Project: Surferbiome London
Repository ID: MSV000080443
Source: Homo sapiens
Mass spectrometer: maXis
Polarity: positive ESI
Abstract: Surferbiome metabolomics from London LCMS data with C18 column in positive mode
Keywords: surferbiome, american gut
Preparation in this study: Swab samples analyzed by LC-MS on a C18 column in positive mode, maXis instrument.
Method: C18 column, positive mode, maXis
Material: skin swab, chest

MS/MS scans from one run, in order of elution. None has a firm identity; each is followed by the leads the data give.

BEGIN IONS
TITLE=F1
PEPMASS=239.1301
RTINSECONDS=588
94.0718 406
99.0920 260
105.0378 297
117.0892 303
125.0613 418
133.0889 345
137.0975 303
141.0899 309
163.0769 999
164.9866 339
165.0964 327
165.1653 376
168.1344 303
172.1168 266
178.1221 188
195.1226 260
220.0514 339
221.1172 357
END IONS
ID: Losses from the precursor: H2O to 221.1172. Low-mass fragments fit 99.0920 C5H11N2+.

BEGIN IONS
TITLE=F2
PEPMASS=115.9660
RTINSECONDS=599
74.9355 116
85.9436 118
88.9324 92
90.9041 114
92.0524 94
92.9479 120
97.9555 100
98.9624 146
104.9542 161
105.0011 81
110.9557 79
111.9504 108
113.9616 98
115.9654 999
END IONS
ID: Likely inorganic or metal-containing ion. Estimated probability 0.65.

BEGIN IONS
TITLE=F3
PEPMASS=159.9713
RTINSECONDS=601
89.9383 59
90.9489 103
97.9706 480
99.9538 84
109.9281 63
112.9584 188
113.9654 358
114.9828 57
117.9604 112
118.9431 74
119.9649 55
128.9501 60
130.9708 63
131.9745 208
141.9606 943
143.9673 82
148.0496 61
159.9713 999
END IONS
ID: Likely inorganic or metal-containing ion. Estimated probability 0.80.

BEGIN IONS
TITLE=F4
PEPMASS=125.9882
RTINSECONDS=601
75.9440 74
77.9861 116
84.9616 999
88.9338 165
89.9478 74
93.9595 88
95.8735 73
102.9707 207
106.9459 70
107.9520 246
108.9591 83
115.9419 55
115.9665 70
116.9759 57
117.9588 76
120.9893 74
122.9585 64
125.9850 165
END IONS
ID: Likely inorganic or metal-containing ion. Estimated probability 0.65.
